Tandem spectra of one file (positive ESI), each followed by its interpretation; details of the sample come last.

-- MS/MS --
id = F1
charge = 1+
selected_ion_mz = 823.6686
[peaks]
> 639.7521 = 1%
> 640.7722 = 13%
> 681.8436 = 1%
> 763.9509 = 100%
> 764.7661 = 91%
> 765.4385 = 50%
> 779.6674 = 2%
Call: Ion formula C46H93N2NaO6P+; adduct and structure open. This scan alone may not settle the call. Some main peaks are unassigned, so the spectrum may be mixed. Elutes at 1436 s.

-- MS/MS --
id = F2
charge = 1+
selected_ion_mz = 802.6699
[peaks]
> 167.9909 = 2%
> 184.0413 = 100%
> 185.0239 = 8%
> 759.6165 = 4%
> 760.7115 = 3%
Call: Tentative composition C46H93NO7P+. This scan alone may not settle the call. Elutes at 1444 s.

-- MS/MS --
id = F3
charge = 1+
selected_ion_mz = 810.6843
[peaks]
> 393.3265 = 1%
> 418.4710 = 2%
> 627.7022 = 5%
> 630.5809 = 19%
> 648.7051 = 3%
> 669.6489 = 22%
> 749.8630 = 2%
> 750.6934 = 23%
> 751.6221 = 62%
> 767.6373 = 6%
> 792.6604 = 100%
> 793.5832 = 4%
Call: Tentative composition C48H92NO8+. This scan alone may not settle the call. Some main peaks are unassigned, so the spectrum may be mixed. Elutes at 1429 s.

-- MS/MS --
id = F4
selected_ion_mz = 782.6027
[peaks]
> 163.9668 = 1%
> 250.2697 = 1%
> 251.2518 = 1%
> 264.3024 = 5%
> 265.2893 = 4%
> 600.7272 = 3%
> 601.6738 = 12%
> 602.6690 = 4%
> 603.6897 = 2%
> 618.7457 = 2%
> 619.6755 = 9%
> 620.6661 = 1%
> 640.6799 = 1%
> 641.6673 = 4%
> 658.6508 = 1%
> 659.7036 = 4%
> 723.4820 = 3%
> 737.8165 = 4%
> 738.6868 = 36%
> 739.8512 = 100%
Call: Tentative composition C43H86NNaO7P+. This scan alone may not settle the call. Some main peaks are unassigned, so the spectrum may be mixed. Elutes at 1452 s.

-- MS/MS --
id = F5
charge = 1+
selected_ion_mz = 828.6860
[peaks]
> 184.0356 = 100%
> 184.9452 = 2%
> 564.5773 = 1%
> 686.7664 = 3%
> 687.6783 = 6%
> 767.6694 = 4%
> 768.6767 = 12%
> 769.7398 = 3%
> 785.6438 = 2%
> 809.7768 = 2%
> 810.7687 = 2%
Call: Tentative composition C48H95NO7P+. This scan alone may not settle the call. Elutes at 1443 s.

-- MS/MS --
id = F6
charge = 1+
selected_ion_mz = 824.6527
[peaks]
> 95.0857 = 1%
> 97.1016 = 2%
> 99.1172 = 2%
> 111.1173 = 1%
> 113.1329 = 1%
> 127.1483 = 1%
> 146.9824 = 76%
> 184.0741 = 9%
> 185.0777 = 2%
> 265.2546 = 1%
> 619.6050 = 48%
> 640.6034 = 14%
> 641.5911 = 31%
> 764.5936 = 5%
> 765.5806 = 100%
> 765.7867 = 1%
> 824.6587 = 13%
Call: Tentative composition C46H92NNaO7P+. Elutes at 1447 s.
Annotated peaks: 146.9824 = C2H5NaO4P+ | 619.6050 = C41H79O3+ | 641.5911 = C43H77O3+ | 764.5936 = C43H84NNaO6P+ (loss of C3H8O) | 765.5806 = C43H83NaO7P+ (loss of C3H9N) | 824.6587 = C46H92NNaO7P+ (precursor)

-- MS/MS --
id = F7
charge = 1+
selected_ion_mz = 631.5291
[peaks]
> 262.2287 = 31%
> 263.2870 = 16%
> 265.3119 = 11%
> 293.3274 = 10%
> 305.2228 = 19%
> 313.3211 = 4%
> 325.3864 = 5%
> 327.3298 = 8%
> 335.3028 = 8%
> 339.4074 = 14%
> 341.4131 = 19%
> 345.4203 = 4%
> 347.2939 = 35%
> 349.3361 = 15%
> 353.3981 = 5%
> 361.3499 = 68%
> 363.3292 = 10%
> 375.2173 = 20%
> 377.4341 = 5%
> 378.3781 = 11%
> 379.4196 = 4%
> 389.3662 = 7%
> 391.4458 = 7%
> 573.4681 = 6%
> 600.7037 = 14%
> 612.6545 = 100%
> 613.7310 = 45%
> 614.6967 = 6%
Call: Tentative composition C38H72NaO5+. Another ion of the same compound would help confirm this. Elutes at 1439 s.

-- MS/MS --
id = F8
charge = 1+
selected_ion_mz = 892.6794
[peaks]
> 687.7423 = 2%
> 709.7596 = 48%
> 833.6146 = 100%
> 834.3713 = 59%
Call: Ion formula C50H96NNaO8P+; adduct and structure open. This scan alone may not settle the call. Some main peaks are unassigned, so the spectrum may be mixed. Elutes at 1458 s.

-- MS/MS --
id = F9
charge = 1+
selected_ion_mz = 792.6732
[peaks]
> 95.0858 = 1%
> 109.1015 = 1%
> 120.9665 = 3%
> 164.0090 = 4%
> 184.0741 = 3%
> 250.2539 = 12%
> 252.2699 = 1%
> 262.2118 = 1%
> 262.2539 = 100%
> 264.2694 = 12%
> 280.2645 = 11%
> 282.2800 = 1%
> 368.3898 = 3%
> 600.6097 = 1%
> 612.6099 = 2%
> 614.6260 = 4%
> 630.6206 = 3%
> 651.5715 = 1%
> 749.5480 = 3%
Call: Tentatively the lipid HexCer 42:2;O2 (C48H91NO8, [M+H-H2O]+). Elutes at 1430 s.
Annotated peaks: 250.2539 = C17H32N+ | 262.2539 = C18H32N+ | 264.2694 = C18H34N+ | 280.2645 = C18H34NO+

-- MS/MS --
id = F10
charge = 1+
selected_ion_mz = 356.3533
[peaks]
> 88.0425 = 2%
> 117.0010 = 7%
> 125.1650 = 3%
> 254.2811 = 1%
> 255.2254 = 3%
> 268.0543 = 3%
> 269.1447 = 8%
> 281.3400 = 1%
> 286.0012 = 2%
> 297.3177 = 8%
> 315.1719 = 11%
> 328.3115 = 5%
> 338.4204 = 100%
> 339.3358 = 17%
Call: Ion formula C22H46NO2+; adduct and structure open. Some main peaks are unassigned, so the spectrum may be mixed. Elutes at 1456 s.

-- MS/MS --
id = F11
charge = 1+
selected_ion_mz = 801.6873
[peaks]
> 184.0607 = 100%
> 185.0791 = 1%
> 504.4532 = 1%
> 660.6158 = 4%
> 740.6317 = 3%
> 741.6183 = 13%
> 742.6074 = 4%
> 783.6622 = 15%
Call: Tentative composition C46H94N2O6P+. This scan alone may not settle the call. Elutes at 1440 s.

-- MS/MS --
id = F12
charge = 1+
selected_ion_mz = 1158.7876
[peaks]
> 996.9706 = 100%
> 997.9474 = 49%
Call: Tentative composition C60H113NNaO18+. Another ion of the same compound would help confirm this. Elutes at 1433 s.

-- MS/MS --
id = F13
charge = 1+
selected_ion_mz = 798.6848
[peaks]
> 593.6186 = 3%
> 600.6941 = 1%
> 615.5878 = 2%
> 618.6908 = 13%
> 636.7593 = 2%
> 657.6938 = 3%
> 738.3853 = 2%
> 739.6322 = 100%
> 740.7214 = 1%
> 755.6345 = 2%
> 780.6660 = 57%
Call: Tentative composition C47H92NO8+. This scan alone may not settle the call. Elutes at 1449 s.

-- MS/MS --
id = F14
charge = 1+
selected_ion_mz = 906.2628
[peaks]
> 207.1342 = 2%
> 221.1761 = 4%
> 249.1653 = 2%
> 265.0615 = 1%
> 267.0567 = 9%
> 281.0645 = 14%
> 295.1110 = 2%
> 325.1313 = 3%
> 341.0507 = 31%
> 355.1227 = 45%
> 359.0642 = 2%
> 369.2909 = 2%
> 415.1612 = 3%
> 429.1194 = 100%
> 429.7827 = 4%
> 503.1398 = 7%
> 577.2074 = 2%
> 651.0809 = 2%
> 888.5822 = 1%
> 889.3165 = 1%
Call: Reads as siloxane background ion. This scan alone may not settle the call. Elutes at 1459 s.

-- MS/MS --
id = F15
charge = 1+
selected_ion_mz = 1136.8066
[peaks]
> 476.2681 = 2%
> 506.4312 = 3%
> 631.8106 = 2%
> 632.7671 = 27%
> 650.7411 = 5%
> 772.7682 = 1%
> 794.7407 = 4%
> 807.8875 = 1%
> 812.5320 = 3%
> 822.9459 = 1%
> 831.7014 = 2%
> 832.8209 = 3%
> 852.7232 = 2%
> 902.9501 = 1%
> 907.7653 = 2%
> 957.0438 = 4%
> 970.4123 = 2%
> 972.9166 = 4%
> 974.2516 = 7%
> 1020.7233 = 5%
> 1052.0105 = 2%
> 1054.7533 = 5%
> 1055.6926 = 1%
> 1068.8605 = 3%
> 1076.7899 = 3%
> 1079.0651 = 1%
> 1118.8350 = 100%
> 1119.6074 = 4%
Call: Tentative composition C60H114NO18+. This scan alone may not settle the call. Some main peaks are unassigned, so the spectrum may be mixed. Elutes at 1431 s.

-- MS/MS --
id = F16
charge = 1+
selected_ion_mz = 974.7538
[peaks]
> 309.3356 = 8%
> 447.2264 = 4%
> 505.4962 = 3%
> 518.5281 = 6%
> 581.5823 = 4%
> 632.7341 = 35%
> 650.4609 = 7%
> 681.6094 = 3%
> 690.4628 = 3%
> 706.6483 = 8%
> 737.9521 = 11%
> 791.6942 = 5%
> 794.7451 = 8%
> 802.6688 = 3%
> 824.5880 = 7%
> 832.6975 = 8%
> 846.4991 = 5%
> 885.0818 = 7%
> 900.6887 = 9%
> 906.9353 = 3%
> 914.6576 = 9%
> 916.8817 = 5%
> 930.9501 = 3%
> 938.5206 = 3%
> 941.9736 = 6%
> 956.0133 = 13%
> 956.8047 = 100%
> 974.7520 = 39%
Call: Tentative composition C54H104NO13+. This scan alone may not settle the call. Some main peaks are unassigned, so the spectrum may be mixed. Elutes at 1449 s.

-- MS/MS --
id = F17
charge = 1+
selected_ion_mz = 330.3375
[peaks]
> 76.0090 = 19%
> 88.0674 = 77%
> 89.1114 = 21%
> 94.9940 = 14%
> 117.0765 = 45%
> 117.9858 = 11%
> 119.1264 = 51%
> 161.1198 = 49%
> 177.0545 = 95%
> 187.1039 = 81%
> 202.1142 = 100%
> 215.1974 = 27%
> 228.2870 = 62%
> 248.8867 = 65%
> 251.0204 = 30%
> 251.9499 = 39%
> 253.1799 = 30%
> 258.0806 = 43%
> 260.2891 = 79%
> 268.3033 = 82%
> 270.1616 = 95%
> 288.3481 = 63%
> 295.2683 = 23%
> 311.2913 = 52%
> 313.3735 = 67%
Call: Tentative composition C20H44NO2+. Some main peaks are unassigned, so the spectrum may be mixed. Elutes at 1434 s.

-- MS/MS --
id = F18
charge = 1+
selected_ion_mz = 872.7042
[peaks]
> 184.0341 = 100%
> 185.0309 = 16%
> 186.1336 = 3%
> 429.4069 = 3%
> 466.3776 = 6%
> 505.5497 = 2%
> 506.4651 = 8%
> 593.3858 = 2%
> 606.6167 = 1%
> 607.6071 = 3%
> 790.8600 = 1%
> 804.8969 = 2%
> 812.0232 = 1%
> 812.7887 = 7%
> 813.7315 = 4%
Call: Tentative composition C50H97NO8P+. What was isolated is the M+2 isotope of that ion. Elutes at 1458 s.

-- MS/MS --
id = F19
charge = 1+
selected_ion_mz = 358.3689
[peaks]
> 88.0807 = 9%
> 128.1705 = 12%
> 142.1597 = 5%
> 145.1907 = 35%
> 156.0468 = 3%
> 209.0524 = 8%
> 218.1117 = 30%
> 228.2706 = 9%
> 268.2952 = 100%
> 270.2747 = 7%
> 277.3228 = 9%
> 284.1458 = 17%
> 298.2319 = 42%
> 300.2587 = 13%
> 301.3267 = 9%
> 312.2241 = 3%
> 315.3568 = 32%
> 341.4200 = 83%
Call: Ion formula C22H48NO2+; adduct and structure open. Elutes at 1438 s.

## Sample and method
Species: Homo sapiens
Instrument: LTQ Orbitrap Velos
Preparation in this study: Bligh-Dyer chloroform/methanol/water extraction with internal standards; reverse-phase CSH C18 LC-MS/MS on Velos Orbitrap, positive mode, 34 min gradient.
Time: 48 h
Material: cells
Strain: HEK293T
Treatment: viral protein NSP10 plasmid
Project: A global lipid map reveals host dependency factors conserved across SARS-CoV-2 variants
